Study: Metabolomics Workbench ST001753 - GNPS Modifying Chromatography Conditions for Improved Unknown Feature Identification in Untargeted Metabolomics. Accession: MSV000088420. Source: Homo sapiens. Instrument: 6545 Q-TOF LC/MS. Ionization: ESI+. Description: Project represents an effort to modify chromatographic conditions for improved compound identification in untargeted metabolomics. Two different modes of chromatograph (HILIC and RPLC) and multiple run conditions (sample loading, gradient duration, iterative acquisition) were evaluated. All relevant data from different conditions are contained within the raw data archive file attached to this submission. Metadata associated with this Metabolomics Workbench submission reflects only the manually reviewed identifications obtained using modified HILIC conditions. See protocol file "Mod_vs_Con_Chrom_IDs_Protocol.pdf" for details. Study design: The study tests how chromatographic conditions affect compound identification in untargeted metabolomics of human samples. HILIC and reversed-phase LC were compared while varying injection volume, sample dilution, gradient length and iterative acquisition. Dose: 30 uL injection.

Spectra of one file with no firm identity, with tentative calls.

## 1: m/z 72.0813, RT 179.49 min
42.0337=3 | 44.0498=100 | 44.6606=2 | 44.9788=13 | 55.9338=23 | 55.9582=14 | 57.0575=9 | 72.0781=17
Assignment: Tentative composition C4H10N+. May be an in-source fragment. Estimated probability 0.59.
Peaks:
44.0498 C2H6N+

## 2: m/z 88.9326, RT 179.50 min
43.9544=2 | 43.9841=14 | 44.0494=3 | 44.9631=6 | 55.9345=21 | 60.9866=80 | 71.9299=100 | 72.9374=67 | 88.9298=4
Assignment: Reads as inorganic or metal-containing ion. Estimated probability 0.80.

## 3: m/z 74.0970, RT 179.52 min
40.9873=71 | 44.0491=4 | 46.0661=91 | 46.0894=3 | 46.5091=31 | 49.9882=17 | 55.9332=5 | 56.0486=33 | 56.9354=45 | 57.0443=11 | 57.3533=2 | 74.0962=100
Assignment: Ion formula C4H12N+; adduct and structure open. May be an in-source fragment.

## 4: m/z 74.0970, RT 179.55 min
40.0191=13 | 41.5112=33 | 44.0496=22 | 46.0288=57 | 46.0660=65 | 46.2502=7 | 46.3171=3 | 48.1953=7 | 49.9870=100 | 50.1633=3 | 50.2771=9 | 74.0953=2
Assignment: Ion formula C4H12N+; adduct and structure open. May be an in-source fragment. Some main peaks are unassigned, so the spectrum may be mixed.

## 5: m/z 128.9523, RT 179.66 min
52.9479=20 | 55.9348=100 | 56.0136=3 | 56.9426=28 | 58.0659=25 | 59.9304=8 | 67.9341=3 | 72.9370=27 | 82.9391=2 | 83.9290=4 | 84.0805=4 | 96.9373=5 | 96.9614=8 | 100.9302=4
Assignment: Reads as inorganic or metal-containing ion. Estimated probability 0.80.

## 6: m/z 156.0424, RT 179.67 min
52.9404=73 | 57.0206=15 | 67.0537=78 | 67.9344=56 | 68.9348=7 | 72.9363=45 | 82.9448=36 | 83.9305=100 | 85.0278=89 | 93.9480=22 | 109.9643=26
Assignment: Low-mass fragments fit 85.0278 C4H5O2+.

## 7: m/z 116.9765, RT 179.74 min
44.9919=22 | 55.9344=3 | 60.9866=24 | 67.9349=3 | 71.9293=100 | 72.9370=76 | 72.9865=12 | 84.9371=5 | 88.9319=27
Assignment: Reads as inorganic or metal-containing ion. Estimated probability 0.80.

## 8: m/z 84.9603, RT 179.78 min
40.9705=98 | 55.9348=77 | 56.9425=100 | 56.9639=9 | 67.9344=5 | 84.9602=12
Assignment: Reads as inorganic or metal-containing ion. Estimated probability 0.80.

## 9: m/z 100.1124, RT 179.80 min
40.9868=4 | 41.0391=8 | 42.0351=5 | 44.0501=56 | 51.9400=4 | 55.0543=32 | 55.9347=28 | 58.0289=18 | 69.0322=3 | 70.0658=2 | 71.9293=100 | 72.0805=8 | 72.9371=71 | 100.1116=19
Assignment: C6H14N+; most likely C6H13N as [M+H]+. No structure assigned. Some main peaks are unassigned, so the spectrum may be mixed.

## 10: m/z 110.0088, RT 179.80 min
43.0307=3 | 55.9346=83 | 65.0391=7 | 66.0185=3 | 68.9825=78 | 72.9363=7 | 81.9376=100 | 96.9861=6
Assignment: Reads as inorganic or metal-containing ion. Estimated probability 0.80.

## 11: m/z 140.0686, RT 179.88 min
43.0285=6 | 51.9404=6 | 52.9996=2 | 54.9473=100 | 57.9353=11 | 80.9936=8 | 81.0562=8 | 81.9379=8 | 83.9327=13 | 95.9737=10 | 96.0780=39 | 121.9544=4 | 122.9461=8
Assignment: Tentative composition C5H11NNaO2+. The call may need more than this one scan. Some main peaks are unassigned, so the spectrum may be mixed.
